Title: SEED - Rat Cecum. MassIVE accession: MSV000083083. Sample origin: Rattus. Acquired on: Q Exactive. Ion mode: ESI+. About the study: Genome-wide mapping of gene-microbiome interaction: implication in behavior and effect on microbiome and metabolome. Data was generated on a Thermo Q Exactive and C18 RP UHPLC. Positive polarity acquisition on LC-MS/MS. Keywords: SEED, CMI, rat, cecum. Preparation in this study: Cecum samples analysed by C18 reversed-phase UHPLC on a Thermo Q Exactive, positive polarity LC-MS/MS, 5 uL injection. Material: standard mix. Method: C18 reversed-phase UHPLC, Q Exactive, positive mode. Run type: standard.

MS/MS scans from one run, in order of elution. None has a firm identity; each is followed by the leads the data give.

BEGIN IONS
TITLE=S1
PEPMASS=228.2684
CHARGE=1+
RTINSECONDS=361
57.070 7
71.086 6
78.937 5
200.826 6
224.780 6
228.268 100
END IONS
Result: The ion is C15H34N+.

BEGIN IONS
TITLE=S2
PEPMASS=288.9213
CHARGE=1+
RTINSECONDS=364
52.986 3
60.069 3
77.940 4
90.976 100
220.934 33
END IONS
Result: Reads as inorganic or metal-containing ion. (p = 0.65)

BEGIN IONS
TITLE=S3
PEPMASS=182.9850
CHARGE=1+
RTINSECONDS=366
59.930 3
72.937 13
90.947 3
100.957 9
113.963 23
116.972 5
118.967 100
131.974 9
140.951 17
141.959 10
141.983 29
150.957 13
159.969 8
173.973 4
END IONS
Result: Reads as inorganic or metal-containing ion. (p = 0.80)

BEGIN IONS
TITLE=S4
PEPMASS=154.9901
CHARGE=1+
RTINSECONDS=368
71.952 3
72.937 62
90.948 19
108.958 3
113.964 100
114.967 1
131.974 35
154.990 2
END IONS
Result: Reads as inorganic or metal-containing ion. (p = 0.80)

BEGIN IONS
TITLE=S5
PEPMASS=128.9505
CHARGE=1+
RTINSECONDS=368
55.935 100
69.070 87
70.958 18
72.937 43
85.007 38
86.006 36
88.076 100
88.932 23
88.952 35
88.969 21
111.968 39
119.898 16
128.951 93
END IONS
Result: Reads as iron adduct ion (FeC2H3NO2+). (p = 0.97)

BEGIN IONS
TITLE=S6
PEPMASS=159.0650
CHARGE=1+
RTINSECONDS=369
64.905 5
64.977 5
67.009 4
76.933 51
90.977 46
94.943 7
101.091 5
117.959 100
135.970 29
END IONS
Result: Reads as inorganic or metal-containing ion. (p = 0.80)

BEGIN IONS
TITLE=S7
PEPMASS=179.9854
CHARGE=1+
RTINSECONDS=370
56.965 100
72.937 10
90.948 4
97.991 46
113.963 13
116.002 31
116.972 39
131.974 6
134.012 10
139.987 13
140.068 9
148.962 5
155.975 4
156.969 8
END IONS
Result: Reads as inorganic or metal-containing ion. (p = 0.80)

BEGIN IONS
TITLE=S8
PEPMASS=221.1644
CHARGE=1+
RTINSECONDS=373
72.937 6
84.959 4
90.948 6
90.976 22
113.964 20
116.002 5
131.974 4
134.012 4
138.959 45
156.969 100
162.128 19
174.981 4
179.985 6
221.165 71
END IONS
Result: Reads as inorganic or metal-containing ion. (p = 0.80)

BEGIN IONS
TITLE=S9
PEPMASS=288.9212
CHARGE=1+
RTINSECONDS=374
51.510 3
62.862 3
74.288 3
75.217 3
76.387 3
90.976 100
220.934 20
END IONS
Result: Reads as inorganic or metal-containing ion. This scan alone may not settle the call. (p = 0.78)

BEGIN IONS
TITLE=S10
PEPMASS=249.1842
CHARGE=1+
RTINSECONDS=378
52.952 6
57.070 14 C4H9+ loss of C12H16O2
58.056 6
60.967 5
106.932 6
193.121 68 C12H17O2+ loss of C4H8
205.874 7
249.186 100 C16H25O2+ (precursor)
END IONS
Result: Tentatively 3',5'-Bis(tert-butyl)-4'-hydroxyacetophenone, CC(=O)c1cc(C(C)(C)C)c(O)c(C(C)(C)C)c1 (C16H24O2, [M+H]+). (p = 0.57).
Ranked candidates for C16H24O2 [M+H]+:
3',5'-Bis(tert-butyl)-4'-hydroxyacetophenone, CC(=O)c1cc(C(C)(C)C)c(O)c(C(C)(C)C)c1: 57%
4-tert-butyl-2,2,6,7-tetramethyl-3H-1-benzofuran-5-ol, Cc1c(C)c2c(c(C(C)(C)C)c1O)CC(C)(C)O2: 9%
not listed: 34%

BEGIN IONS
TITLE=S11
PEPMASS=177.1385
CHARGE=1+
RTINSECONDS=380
53.053 2
58.065 4 C3H8N+ loss of C8H9N
88.021 2
91.054 2 C7H7+ loss of C4H10N2
119.049 9
119.951 2
134.096 33 C9H12N+ loss of C2H5N
135.116 2 C10H15+ loss of CH2N2
177.138 100 C11H17N2+ (precursor)
END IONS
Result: C11H17N2+; most likely C11H16N2 as [M+H]+. No structure assigned. (p = 0.87).
Ranked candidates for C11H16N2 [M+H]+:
1-(3-Methylphenyl)piperazine, Cc1cccc(N2CCNCC2)c1: 20%
1-(4-methylphenyl)piperazine, Cc1ccc(N2CCNCC2)cc1: 5%
Ortho-Methylphenylpiperazine, Cc1ccccc1N1CCNCC1: 3%
1-methyl-3-phenylpiperazine, CN1CCNC(c2ccccc2)C1: 3%
not listed: 69%

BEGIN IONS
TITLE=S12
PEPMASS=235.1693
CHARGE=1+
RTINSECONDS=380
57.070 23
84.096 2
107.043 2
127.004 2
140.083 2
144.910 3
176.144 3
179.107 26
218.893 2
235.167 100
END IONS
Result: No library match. Candidate ion formulas, none certain: C15H23O2+, score 0.73. Under C15H23O2+: fragments: 179.107 C11H15O2+, 57.070 C4H9+. Losses from the precursor: C4H8 to 179.107.

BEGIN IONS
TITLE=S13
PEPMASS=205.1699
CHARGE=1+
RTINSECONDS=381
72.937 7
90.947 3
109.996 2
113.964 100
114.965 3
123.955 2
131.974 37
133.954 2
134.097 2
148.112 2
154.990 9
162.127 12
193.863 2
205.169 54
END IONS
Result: Ion formula probably C13H21N2+. The call may need more than this one scan. Some main peaks are unassigned, so the spectrum may be mixed.

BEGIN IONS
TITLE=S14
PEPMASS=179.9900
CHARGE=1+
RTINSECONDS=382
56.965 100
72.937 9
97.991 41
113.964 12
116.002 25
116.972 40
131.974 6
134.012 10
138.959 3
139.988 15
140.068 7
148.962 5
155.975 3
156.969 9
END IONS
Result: Reads as inorganic or metal-containing ion. (p = 0.80)

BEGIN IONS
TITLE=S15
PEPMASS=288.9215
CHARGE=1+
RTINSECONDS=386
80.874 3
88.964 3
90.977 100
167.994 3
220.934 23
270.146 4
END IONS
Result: Reads as inorganic or metal-containing ion. (p = 0.65)
